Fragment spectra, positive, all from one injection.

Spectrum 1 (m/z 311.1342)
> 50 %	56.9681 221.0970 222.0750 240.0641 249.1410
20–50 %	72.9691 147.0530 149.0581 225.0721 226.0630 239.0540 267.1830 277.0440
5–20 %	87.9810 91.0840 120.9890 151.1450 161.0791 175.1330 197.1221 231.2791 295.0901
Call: Likely siloxane background ion. This scan alone may not settle the call. Eluted at 45.7 min.

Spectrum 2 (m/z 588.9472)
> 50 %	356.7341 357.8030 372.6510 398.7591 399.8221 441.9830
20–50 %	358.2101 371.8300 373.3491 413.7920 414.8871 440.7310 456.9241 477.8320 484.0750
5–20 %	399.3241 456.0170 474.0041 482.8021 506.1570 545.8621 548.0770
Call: Likely inorganic or metal-containing ion. Eluted at 45.7 min.

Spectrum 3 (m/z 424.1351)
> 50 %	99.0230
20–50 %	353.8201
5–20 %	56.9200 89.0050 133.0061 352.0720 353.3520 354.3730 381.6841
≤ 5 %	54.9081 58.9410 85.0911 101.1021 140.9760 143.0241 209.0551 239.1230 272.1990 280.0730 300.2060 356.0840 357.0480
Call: Candidate ion formulas, none certain: C18H22N3O9+ (36% of fragment height). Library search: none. Eluted at 45.7 min.

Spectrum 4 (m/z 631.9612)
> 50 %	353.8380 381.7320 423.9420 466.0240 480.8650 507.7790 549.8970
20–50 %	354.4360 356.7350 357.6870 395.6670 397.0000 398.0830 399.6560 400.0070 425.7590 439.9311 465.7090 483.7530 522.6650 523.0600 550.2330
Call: Likely inorganic or metal-containing ion. Eluted at 45.7 min.

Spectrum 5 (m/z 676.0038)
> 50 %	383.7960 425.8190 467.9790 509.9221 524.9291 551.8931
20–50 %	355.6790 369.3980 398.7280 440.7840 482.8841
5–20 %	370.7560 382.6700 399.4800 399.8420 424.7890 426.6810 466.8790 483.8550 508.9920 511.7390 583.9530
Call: Likely inorganic or metal-containing ion. Eluted at 45.7 min.

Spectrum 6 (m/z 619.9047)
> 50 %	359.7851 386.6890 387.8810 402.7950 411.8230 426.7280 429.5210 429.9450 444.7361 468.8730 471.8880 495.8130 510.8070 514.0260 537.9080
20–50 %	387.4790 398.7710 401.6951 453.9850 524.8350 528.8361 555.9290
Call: Likely inorganic or metal-containing ion. Eluted at 45.7 min.

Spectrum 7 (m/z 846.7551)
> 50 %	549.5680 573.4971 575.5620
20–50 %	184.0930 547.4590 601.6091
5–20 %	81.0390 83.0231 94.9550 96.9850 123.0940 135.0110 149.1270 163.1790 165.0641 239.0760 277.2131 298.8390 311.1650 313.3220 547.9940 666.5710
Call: Best ion formula, uncertain: C53H100NO6+. Eluted at 45.7 min.

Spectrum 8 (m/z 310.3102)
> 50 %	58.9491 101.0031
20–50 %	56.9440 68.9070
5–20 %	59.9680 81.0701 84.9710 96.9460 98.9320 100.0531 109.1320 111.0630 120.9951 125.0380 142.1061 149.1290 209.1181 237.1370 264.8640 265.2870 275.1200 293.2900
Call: Precursor loses CH3NO to 265.2870. Formula: undetermined. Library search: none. Eluted at 45.7 min.

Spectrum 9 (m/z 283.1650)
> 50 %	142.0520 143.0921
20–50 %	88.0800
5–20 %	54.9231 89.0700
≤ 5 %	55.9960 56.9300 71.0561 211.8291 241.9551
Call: Best ion formula, uncertain: C14H23N2O4+. This scan alone may not settle the call. Much of the strong signal is not assigned to this ion. Eluted at 45.7 min.

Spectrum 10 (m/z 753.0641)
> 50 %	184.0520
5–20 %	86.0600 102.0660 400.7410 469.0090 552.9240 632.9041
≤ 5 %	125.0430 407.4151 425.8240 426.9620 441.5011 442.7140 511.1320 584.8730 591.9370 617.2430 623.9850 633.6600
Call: Formula: undetermined. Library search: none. Eluted at 45.7 min.

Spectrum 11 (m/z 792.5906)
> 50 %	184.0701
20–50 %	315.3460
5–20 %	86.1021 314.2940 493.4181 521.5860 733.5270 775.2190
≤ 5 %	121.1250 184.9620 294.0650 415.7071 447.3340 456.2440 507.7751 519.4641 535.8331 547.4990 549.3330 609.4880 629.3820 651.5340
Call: Best ion formula, uncertain: C46H83NO7P+. Eluted at 45.7 min.

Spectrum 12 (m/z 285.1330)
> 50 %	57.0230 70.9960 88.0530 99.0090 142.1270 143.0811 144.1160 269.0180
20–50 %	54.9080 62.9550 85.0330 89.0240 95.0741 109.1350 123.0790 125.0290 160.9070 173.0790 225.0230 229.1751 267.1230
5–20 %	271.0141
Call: Precursor loses C6H10O5 to 123.0790. Formula: undetermined. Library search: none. Eluted at 45.7 min.

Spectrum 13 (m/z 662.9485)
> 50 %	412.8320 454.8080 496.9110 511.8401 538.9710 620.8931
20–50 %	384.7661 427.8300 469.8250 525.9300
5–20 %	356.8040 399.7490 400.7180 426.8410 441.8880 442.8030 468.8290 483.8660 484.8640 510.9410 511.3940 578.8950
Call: Likely inorganic or metal-containing ion. Eluted at 45.8 min.

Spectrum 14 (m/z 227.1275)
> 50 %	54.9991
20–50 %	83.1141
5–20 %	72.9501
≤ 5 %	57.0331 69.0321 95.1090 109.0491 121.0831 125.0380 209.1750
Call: Composition C12H19O4+; not identified further. This scan alone may not settle the call. Much of the strong signal is not assigned to this ion. Eluted at 45.8 min.

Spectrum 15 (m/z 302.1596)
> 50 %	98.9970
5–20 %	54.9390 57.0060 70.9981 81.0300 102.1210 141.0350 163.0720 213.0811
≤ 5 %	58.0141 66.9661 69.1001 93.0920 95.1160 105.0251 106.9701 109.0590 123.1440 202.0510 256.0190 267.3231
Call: Composition C14H24NO6+; not identified further. This scan alone may not settle the call. Much of the strong signal is not assigned to this ion. Eluted at 45.8 min.

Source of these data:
Organism or sample type: Homo sapiens
Mass spectrometer: Orbitrap Eclipse
Method: MS/MS in quadrupole linear ion trap
Material: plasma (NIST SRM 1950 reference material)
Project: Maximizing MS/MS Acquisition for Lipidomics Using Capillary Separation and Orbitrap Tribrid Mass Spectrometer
